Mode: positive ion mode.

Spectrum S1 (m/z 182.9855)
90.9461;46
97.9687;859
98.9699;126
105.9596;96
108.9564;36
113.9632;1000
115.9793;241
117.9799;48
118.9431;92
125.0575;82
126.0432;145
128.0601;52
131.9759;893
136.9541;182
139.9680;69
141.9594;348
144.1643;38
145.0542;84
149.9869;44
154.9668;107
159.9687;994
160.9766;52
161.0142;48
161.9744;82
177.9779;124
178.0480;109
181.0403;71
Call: Likely inorganic or metal-containing ion. Observed at 56 s.

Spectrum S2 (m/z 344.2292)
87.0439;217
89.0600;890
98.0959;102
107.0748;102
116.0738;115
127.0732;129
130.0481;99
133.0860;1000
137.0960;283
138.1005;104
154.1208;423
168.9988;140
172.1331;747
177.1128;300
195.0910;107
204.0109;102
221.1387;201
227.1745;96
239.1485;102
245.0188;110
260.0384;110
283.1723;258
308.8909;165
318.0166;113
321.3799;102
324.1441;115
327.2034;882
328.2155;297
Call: Ion formula probably C14H34NO8+. This scan alone may not settle the call. Observed at 56 s.
Peak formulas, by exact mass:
239.1485 = C10H23O6+
177.1128 = C8H17O4+
172.1331 = C9H18NO2+
137.0960 = C9H13O+
133.0860 = C6H13O3+
89.0600 = C4H9O2+
87.0439 = C4H7O2+

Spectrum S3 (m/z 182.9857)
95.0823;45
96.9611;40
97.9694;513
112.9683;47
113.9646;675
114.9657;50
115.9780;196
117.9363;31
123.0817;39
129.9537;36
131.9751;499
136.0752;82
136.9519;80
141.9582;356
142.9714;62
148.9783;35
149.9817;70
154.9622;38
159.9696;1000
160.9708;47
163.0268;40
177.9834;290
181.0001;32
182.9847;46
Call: Likely inorganic or metal-containing ion. Observed at 57 s.

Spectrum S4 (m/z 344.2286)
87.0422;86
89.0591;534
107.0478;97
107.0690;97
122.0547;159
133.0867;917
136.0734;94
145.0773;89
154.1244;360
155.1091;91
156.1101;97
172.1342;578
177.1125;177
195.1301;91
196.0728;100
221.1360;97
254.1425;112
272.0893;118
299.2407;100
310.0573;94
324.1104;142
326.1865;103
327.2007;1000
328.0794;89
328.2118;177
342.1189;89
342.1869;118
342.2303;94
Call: Tentatively heptaethylene glycol, OCCOCCOCCOCCOCCOCCOCCO (C14H30O8, [M+NH4]+). Observed at 57 s.

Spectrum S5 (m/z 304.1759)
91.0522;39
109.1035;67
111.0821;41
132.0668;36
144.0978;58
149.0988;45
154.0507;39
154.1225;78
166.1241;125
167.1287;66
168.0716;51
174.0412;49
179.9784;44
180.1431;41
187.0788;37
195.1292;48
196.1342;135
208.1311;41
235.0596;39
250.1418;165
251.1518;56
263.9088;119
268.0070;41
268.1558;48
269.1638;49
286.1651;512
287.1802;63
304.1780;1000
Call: Mass differences fit H2O to 286.1651. Formula candidates: C14H26NO6+ (score 0.82, explains 33%). If right, neutral C14H25NO6, [M+H]+. If C14H26NO6+: peaks explained: 286.1651 C14H24NO5+, 250.1418 C14H20NO3+, 154.1225 C9H16NO+. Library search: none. Observed at 58 s.

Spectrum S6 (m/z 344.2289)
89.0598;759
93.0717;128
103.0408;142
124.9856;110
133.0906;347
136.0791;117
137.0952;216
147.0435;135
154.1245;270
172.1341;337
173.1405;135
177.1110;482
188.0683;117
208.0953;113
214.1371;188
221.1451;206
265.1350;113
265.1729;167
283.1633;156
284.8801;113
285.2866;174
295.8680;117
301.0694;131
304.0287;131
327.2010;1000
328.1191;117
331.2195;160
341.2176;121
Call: Ion formula C14H34NO8+; adduct and structure open. This scan alone may not settle the call. Observed at 58 s.

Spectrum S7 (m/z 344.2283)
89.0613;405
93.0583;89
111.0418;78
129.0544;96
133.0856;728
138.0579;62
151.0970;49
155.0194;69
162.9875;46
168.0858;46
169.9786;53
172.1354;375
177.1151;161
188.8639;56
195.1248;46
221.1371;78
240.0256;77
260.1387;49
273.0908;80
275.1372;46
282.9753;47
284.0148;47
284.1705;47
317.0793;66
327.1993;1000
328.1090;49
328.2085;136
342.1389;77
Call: Tentatively heptaethylene glycol, OCCOCCOCCOCCOCCOCCOCCO (C14H30O8, [M+NH4]+). Observed at 60 s.
Ranked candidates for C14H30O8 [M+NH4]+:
heptaethylene glycol, OCCOCCOCCOCCOCCOCCOCCO (0.58)
other (0.42)
Peak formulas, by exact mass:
327.1993 = C14H31O8+
284.1705 = C11H26NO7+
177.1151 = C11H15NO+•
168.0858 = C5H14NO5+
151.0970 = C6H15O4+
133.0856 = C6H13O3+
129.0544 = C6H9O3+

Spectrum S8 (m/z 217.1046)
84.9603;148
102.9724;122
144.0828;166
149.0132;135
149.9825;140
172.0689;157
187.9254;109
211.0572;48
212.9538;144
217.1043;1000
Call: Ion formula probably C9H14N4NaO+. This scan alone may not settle the call. Observed at 62 s.

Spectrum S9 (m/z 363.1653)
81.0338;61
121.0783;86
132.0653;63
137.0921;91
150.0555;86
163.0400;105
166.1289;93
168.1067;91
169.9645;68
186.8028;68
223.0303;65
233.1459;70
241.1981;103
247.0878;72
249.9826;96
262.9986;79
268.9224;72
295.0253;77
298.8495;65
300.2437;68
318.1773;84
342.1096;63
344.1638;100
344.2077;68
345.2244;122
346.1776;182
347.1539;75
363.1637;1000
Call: Low-mass fragments fit 132.0653 C5H10NO3+, 81.0338 C5H5O+. Formula: undetermined. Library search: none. Observed at 63 s.

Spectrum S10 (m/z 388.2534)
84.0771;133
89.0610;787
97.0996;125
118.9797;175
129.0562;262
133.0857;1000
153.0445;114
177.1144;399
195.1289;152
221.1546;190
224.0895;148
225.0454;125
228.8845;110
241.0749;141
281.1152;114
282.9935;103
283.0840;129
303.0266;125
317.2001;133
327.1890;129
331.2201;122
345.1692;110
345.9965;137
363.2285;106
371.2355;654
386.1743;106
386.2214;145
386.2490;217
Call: Ion formula probably C16H38NO9+. Some main peaks are unassigned, so the spectrum may be mixed. Observed at 63 s.

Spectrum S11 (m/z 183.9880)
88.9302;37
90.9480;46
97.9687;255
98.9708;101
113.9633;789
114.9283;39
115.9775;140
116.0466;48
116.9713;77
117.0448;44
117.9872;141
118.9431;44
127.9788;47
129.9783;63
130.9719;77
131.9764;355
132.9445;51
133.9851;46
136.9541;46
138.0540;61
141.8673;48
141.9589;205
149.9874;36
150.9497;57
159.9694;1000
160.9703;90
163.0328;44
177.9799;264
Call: Likely inorganic or metal-containing ion. Observed at 64 s.

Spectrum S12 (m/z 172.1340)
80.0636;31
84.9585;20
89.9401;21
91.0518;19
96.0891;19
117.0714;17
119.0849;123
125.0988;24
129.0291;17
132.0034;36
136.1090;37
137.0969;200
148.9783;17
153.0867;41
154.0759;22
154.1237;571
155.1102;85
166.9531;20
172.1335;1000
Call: Mass differences fit H2O to 154.1237, H2O + NH3 to 137.0969. Formula: undetermined. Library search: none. Observed at 67 s.

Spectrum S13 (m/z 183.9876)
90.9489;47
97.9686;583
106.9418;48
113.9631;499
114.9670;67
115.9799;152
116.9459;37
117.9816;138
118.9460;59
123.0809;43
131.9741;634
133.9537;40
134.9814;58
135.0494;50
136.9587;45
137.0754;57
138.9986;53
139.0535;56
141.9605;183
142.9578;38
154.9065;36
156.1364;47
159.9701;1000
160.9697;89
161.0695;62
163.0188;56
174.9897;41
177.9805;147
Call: Likely inorganic or metal-containing ion. Observed at 67 s.

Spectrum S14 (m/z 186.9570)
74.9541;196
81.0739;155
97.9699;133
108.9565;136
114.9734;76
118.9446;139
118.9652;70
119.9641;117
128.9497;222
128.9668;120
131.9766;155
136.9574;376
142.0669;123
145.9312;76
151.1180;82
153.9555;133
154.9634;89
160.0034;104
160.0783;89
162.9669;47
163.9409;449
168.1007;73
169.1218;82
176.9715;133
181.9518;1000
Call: Likely inorganic or metal-containing ion. Observed at 67 s.

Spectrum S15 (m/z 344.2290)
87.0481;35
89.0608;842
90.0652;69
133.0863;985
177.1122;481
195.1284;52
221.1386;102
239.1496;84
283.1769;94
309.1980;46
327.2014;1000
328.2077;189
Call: Tentatively heptaethylene glycol, OCCOCCOCCOCCOCCOCCOCCO (C14H30O8, [M+NH4]+). This scan alone may not settle the call. Observed at 70 s.
Ranked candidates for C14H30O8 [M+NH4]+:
heptaethylene glycol, OCCOCCOCCOCCOCCOCCOCCO (0.52)
other (0.48)
Peak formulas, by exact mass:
327.2014 = C14H31O8+
239.1496 = C10H23O6+
177.1122 = C8H17O4+
133.0863 = C6H13O3+

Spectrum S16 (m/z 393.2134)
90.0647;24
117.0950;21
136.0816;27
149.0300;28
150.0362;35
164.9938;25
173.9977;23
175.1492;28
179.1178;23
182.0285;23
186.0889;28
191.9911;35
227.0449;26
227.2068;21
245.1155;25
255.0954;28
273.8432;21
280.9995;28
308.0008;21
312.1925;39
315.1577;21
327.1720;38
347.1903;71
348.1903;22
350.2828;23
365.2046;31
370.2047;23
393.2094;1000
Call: Mass differences fit CH3NO to 348.1903. Formula: undetermined. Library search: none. Observed at 70 s.

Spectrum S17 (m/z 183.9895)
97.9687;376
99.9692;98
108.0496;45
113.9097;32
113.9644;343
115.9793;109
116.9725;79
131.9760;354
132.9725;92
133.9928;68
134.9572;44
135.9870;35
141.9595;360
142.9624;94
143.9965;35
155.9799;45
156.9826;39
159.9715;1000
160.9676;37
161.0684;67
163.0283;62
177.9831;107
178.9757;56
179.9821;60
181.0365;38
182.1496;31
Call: Likely inorganic or metal-containing ion. Observed at 75 s.

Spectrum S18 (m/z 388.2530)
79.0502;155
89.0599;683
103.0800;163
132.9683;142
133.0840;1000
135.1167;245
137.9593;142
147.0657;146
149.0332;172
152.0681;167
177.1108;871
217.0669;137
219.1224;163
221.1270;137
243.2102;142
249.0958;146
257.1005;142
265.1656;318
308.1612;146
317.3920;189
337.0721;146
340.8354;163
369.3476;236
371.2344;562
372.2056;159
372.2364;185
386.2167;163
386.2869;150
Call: Ion formula probably C16H38NO9+. Some main peaks are unassigned, so the spectrum may be mixed. Observed at 75 s.

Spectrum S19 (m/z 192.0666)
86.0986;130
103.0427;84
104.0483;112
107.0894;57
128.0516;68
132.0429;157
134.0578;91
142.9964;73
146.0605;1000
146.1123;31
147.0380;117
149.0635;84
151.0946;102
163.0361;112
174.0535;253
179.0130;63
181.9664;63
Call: Likely formula C10H9NO3 ([M+H]+, ion C10H10NO3+). This scan alone may not settle the call. Observed at 76 s.
Ranked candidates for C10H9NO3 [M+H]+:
(2-oxo-2,3-dihydro-1H-indol-3-yl)acetic acid, O=C(O)CC1C(O)=Nc2ccccc21 (0.15)
2-oxo-1,2,3,4-tetrahydroquinoline-4-carboxylic acid, O=C(O)C1CC(O)=Nc2ccccc21 (0.04)
other (0.81)
Peak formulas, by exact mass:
146.0605 = C9H8NO+
104.0483 = C7H6N+

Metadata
Organism: Homo sapiens
Acquired on: maXis
Method: maXis QTOF LC-MS
Data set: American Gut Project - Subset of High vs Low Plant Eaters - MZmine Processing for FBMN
